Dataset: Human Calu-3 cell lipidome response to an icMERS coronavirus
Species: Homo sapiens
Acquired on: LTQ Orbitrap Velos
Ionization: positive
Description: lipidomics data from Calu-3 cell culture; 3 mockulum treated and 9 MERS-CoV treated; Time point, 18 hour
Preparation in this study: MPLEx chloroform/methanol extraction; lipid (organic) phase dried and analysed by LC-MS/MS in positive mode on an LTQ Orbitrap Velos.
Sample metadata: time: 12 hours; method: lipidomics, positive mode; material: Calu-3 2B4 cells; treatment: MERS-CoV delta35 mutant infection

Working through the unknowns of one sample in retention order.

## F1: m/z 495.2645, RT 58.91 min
mz: 439.2036, int: 1.000 C26H32O4P+ (C4H8 lost) | mz: 495.2664, int: 0.665 precursor | mz: 383.1412, int: 0.659 C22H24O4P+ (C8H16 lost) | mz: 440.2072, int: 0.226 | mz: 327.0785, int: 0.183 C18H16O4P+ (C12H24 lost) | mz: 384.1446, int: 0.115 | mz: 328.0820, int: 0.025
What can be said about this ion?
[M+H]+ of C30H39O4P; best candidate, uncertain: tris(4-tert-butylphenyl) phosphate, CC(C)(C)c1ccc(OP(=O)(Oc2ccc(C(C)(C)C)cc2)Oc2ccc(C(C)(C)C)cc2)cc1. Class: Organic phosphoric acids and derivatives.
Structure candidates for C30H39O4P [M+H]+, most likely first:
  54% tris(4-tert-butylphenyl) phosphate, CC(C)(C)c1ccc(OP(=O)(Oc2ccc(C(C)(C)C)cc2)Oc2ccc(C(C)(C)C)cc2)cc1
  9% Tris(tert-butylphenyl) phosphate, CC(C)(C)c1ccccc1OP(=O)(Oc1ccccc1C(C)(C)C)Oc1ccccc1C(C)(C)C
  6% tris[4-(2-methylpropyl)phenyl] phosphate, CC(C)Cc1ccc(OP(=O)(Oc2ccc(CC(C)C)cc2)Oc2ccc(CC(C)C)cc2)cc1
  31% not listed

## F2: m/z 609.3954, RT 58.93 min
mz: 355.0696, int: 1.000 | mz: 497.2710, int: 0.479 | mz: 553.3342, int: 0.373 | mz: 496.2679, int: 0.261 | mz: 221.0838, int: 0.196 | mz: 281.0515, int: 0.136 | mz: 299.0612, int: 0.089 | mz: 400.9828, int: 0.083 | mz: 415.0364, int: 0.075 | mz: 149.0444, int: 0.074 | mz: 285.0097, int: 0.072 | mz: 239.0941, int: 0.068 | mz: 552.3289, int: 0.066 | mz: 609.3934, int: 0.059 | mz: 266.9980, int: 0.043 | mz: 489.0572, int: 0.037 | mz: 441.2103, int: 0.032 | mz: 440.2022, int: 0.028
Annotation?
Precursor loses C4H8 to 553.3342. Low-mass fragments fit 149.0444 C5H9O5+.

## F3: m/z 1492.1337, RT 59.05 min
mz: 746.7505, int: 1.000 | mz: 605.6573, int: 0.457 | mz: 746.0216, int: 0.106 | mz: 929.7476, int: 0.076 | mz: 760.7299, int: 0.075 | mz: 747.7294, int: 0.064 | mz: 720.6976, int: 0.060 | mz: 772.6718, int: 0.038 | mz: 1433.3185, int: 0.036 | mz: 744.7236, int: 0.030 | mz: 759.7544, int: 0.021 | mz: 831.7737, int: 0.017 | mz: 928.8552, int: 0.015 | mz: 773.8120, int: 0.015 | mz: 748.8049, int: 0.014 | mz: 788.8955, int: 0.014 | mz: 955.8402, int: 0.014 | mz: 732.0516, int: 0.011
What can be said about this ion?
Tentative composition C82H161N2O16P2+. Another ion of the same compound would help confirm this. Some main peaks are unassigned, so the spectrum may be mixed.

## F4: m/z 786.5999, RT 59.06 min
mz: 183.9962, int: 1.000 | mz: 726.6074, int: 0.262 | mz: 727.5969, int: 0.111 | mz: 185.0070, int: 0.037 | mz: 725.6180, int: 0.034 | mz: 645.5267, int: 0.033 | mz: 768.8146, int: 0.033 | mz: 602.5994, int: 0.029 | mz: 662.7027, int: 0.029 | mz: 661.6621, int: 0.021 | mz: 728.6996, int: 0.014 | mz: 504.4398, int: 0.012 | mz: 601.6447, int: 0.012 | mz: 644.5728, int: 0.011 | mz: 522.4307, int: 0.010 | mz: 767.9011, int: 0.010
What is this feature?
Tentative composition C44H85NO8P+. This scan alone may not settle the call.

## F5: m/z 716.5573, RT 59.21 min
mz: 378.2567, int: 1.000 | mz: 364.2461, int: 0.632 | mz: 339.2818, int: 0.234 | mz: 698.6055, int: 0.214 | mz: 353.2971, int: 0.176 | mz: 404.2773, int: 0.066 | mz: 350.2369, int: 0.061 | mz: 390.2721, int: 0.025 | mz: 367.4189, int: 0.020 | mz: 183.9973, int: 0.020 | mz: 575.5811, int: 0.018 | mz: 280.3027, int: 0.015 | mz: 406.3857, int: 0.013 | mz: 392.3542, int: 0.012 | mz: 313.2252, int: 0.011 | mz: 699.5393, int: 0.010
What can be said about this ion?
Tentative composition C40H79NO7P+.

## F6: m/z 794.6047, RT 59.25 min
mz: 735.5935, int: 1.000 C44H82NO5P+• | mz: 653.6336, int: 0.114 | mz: 751.5446, int: 0.106 | mz: 183.9734, int: 0.102 | mz: 614.6453, int: 0.075 | mz: 734.7471, int: 0.050 | mz: 632.6614, int: 0.039 | mz: 736.2410, int: 0.037 | mz: 611.6160, int: 0.022 | mz: 589.6098, int: 0.016
What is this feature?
A weak lead: PC 38:3, C46H86NO8P, [M+H-H2O]+.

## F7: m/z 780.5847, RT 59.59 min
mz: 388.2922, int: 1.000 | mz: 389.2957, int: 0.667 | mz: 387.2888, int: 0.512 C25H39O3+ | mz: 391.3201, int: 0.455 C25H43O3+ | mz: 146.9816, int: 0.418 | mz: 721.5142, int: 0.296 C42H74O7P+ (C3H9N lost) | mz: 639.5706, int: 0.282 C43H75O3+ (C2H8NO4P lost) | mz: 363.2889, int: 0.270 C23H39O3+ | mz: 184.0730, int: 0.204 C5H15NO4P+ | mz: 393.2956, int: 0.201 | mz: 95.0851, int: 0.179 C7H11+ | mz: 93.0695, int: 0.159 C7H9+ | mz: 392.2918, int: 0.150 C20H43NO4P+ | mz: 121.1009, int: 0.134 C9H13+ | mz: 295.3181, int: 0.128 | mz: 294.3152, int: 0.118 C20H40N+ | mz: 91.0536, int: 0.114 C7H7+ | mz: 356.2944, int: 0.104 C24H38NO+
What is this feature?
Tentative composition C45H83NO7P+. This scan alone may not settle the call.

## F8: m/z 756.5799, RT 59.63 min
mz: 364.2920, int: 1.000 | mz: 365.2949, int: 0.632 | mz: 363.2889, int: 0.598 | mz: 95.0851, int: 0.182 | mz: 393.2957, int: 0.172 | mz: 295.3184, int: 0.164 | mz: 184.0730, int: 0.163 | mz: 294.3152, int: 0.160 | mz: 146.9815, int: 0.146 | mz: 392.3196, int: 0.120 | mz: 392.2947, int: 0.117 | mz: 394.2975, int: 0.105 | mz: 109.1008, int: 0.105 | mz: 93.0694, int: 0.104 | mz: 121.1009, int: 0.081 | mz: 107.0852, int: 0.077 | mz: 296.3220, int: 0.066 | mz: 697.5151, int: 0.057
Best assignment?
Low-mass fragments fit 121.1009 C9H13+, 109.1008 C8H13+, 107.0852 C8H11+, 95.0851 C7H11+, 93.0694 C7H9+.

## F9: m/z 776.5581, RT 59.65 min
mz: 184.0732, int: 1.000 C5H15NO4P+ | mz: 733.5131, int: 0.812 C43H74O7P+ (C2H5N lost) | mz: 164.0082, int: 0.368 | mz: 635.5365, int: 0.239 | mz: 776.5505, int: 0.227 precursor | mz: 385.2733, int: 0.149 C25H37O3+ | mz: 120.9660, int: 0.136 | mz: 613.5551, int: 0.130 C41H73O3+ (C4H6NO4P lost) | mz: 465.2370, int: 0.115 | mz: 185.0768, int: 0.084 | mz: 307.2990, int: 0.074 C21H39O+ | mz: 186.0775, int: 0.050 | mz: 145.9977, int: 0.046 | mz: 414.2743, int: 0.034 | mz: 392.2919, int: 0.032 | mz: 653.5481, int: 0.032 | mz: 95.0852, int: 0.020 | mz: 445.2686, int: 0.020
Identity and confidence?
Tentative composition C45H79NO7P+. This scan alone may not settle the call.

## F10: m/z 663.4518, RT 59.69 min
mz: 495.2650, int: 1.000 C30H40O4P+ (C12H24 lost) | mz: 551.3281, int: 0.684 C34H48O4P+ (C8H16 lost) | mz: 607.3901, int: 0.190 C38H56O4P+ (C4H8 lost) | mz: 439.2026, int: 0.121 C26H32O4P+ | mz: 663.4508, int: 0.017 precursor
Annotation?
Likely Tris(2,4-di-tert-butylphenyl)phosphate, CC(C)(C)c1ccc(OP(=O)(Oc2ccc(C(C)(C)C)cc2C(C)(C)C)Oc2ccc(C(C)(C)C)cc2C(C)(C)C)c(C(C)(C)C)c1 or a close isomer (C42H63O4P, [M+H]+).
Structure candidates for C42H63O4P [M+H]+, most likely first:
  40% Tris(2,4-di-tert-butylphenyl)phosphate, CC(C)(C)c1ccc(OP(=O)(Oc2ccc(C(C)(C)C)cc2C(C)(C)C)Oc2ccc(C(C)(C)C)cc2C(C)(C)C)c(C(C)(C)C)c1
  4% tris(3,5-ditert-butylphenyl) phosphate, CC(C)(C)c1cc(OP(=O)(Oc2cc(C(C)(C)C)cc(C(C)(C)C)c2)Oc2cc(C(C)(C)C)cc(C(C)(C)C)c2)cc(C(C)(C)C)c1
  56% not listed

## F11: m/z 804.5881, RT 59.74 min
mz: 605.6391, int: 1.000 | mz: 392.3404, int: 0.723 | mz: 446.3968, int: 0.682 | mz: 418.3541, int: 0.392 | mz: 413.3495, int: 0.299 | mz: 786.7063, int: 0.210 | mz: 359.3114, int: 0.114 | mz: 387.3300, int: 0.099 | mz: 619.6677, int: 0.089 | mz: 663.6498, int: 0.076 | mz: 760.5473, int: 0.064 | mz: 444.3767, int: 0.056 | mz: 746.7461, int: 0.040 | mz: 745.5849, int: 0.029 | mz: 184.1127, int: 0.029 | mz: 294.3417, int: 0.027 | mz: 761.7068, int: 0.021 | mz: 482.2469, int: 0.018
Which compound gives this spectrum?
The ion is C47H83NO7P+. This scan alone may not settle the call.

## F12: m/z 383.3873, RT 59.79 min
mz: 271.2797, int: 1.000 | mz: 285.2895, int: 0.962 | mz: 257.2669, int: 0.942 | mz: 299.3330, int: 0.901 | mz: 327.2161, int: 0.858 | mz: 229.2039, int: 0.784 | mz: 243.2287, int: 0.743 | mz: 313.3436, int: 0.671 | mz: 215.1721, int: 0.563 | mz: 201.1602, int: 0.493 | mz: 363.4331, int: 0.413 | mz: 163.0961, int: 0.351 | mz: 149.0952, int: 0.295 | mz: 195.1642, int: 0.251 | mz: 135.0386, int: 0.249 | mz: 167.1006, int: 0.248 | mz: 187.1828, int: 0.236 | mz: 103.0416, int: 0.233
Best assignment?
Tentative composition C25H51O2+. This scan alone may not settle the call. Some main peaks are unassigned, so the spectrum may be mixed.

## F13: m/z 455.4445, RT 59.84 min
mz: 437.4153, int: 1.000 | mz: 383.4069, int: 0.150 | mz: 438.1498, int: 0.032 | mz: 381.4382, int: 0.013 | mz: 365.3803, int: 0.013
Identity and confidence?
Tentative composition C29H59O3+. This scan alone may not settle the call. Some main peaks are unassigned, so the spectrum may be mixed.

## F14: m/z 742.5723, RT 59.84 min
mz: 339.2888, int: 1.000 C21H39O3+ | mz: 353.3044, int: 0.628 C22H41O3+ | mz: 184.0731, int: 0.487 C5H15NO4P+ | mz: 683.4969, int: 0.277 | mz: 337.2737, int: 0.216 C21H37O3+ | mz: 379.3201, int: 0.208 C24H43O3+ | mz: 404.2917, int: 0.170 C21H43NO4P+ | mz: 325.2732, int: 0.111 C20H37O3+ | mz: 537.5236, int: 0.107 C35H69O3+ | mz: 390.2767, int: 0.101 C20H41NO4P+ | mz: 365.3040, int: 0.080 C23H41O3+ | mz: 367.3202, int: 0.077 C23H43O3+ | mz: 742.5684, int: 0.076 precursor | mz: 146.9815, int: 0.064 | mz: 406.3071, int: 0.038 | mz: 306.3149, int: 0.037 | mz: 364.2601, int: 0.035 | mz: 95.0853, int: 0.034
Which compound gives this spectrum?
Tentative composition C42H81NO7P+.

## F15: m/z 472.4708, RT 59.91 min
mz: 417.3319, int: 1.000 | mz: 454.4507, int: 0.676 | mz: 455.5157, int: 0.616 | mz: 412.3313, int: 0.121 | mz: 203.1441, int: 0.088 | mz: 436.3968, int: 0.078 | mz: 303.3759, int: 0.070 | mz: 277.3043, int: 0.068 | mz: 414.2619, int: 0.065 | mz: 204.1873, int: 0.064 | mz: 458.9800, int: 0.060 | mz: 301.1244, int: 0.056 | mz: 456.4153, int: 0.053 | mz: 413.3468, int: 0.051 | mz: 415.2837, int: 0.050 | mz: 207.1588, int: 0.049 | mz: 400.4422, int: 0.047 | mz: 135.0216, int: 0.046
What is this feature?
Tentative composition C29H62NO3+. This scan alone may not settle the call. Some main peaks are unassigned, so the spectrum may be mixed.
